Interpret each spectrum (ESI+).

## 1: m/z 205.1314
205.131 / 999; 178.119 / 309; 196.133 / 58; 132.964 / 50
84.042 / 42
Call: Ion formula C10H18N2NaO+; adduct and structure open. This scan alone may not settle the call. Eluted at 3.0 min.
Peak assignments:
205.131 C10H18N2NaO+ (precursor)
178.119 C9H17NNaO+ (HCN lost)
84.042 C2H7NNaO+ (C8H11N lost)

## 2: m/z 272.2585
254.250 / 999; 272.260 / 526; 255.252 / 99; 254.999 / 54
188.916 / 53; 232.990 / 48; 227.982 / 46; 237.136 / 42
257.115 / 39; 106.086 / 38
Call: Ion formula C16H34NO2+; adduct and structure open. This scan alone may not settle the call. Eluted at 3.7 min.
Possible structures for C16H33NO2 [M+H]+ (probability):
0.14 3-dehydrohexadecasphinganine, CCCCCCCCCCCCCC(=O)C(N)CO
0.86 other
Peak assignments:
272.260 C16H34NO2+ (precursor)
254.250 C16H32NO+ (H2O lost)

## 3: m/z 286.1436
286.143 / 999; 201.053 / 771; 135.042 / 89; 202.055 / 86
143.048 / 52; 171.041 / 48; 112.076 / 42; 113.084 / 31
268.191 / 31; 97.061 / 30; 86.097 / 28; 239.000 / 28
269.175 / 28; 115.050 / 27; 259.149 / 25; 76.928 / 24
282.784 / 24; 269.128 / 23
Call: Ion formula C17H20NO3+; adduct and structure open. Likely class: Benzodioxoles. This scan alone may not settle the call. Eluted at 3.9 min.
Peak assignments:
286.143 C17H20NO3+ (precursor)
201.053 C12H9O3+ (C5H11N lost)
143.048 C10H7O+ (C7H13NO2 lost)
112.076 C6H10NO+ (C11H10O2 lost)

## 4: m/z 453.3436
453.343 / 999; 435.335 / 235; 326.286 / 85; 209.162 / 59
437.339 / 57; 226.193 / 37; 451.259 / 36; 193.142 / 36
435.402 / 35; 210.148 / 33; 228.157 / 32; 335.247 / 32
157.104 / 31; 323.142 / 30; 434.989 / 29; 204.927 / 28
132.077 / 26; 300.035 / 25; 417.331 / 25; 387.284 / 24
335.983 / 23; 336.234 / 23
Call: [M+H]+ of C24H44N4O4; best candidate, uncertain: O=C1CCCCC(=O)NCCCCCCNC(=O)CCCCC(=O)NCCCCCCN1. This scan alone may not settle the call. Eluted at 2.7 min.
Possible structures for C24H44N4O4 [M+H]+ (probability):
0.58 O=C1CCCCC(=O)NCCCCCCNC(=O)CCCCC(=O)NCCCCCCN1
0.07 O=C1CCCCCNC(=O)CCCCCNC(=O)CCCCCNC(=O)CCCCCN1
0.35 other
Peak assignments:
453.343 C24H45N4O4+ (precursor)
435.335 C24H43N4O3+ (H2O lost)
326.286 C23H36N+ (CH9N3O4 lost)
228.157 C12H22NO3+
226.193 C12H24N3O+
210.148 C12H20NO2+
209.162 C7H21N4O3+
193.142 C9H21O4+
132.077 C4H10N3O2+

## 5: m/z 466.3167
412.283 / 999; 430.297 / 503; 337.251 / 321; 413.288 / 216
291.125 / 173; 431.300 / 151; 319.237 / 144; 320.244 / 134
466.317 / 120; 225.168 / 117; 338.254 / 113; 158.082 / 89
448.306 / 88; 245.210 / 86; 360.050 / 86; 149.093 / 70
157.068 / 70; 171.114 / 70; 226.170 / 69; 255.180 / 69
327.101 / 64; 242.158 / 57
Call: [M+H]+ of C26H43NO6; a weak lead is glycocholic acid, CC(CCC(=O)NCC(=O)O)C1CCC2C3C(O)CC4CC(O)CCC4(C)C3CC(O)C12C or something close to it. Eluted at 3.4 min.
Possible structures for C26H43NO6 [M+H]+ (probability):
0.11 glycocholic acid, CC(CCC(=O)NCC(=O)O)C1CCC2C3C(O)CC4CC(O)CCC4(C)C3CC(O)C12C
0.11 glycohyocholic acid, CC(CCC(=O)NCC(=O)O)C1CCC2C3C(O)C(O)C4CC(O)CCC4(C)C3CCC12C
0.05 CC(CCC(=O)NCC(=O)O)C1CCC2C3(O)CCC4CC(O)CCC4(C)C3CC(O)C12C
0.03 CC(CCC(=O)NCC(=O)O)C1CCC2C3CC(O)C4(O)CC(O)CCC4(C)C3CCC12C
0.70 other
Peak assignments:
466.317 C26H44NO6+ (precursor)
448.306 C26H42NO5+ (H2O lost)
430.297 C26H40NO4+ (2 H2O lost)
412.283 C26H38NO3+ (3 H2O lost)
337.251 C24H33O+ (C2H11NO5 lost)
320.244 C16H34NO5+ (C10H10O lost)
245.210 C14H29O3+
158.082 C7H12NO3+

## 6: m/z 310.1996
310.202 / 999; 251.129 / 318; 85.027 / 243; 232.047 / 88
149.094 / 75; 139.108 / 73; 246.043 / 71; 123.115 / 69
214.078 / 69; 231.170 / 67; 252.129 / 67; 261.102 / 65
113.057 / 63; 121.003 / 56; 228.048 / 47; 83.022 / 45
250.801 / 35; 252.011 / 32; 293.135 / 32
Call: Ion formula C17H28NO4+; adduct and structure open. This scan alone may not settle the call. Eluted at 3.1 min.

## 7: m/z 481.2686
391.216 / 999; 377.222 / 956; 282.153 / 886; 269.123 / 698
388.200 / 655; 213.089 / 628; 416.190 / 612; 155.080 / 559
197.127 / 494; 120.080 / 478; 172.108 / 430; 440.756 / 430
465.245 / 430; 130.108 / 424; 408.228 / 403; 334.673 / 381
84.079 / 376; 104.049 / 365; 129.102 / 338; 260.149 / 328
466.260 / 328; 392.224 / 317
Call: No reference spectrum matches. No formula scored well. Fragments with one fitting formula: 84.079 C5H10N+. Eluted at 2.6 min.

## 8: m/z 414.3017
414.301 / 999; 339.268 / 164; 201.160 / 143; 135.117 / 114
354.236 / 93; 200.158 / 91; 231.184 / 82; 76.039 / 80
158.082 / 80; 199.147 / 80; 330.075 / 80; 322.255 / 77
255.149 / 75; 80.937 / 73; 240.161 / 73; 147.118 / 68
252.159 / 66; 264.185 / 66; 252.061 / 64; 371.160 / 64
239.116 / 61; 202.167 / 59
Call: Ion formula C26H40NO3+; adduct and structure open. This scan alone may not settle the call. Eluted at 3.7 min.
Possible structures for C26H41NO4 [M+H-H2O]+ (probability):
0.21 CC(CCC(=O)NCC(=O)O)C1CCC2C3CC=C4CC(O)CCC4(C)C3CCC12C
0.79 other
Peak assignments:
414.301 C26H40NO3+ (precursor)
339.268 C24H35O+ (C2H5NO2 lost)
322.255 C23H32N+ (C3H8O3 lost)
252.159 C14H22NO3+ (C12H18 lost)
240.161 C13H22NO3+ (C13H18 lost)
199.147 C15H19+
158.082 C7H12NO3+
147.118 C11H15+
135.117 C10H15+
76.039 C2H6NO2+

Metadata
Organism: Homo sapiens
Instrument: maXis
Preparation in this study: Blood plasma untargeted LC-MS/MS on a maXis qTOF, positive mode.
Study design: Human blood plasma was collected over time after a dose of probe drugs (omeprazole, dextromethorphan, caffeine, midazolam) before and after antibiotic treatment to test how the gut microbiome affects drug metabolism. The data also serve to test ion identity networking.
This injection: time: 030 min after dosing; material: blood plasma; treatment: probe drugs (omeprazole, dextromethorphan, caffeine, midazolam); clinical group: after antibiotics; method: LC-MS/MS positive mode maXis
Dataset: INN - Drug Metabolism Blood
Tags: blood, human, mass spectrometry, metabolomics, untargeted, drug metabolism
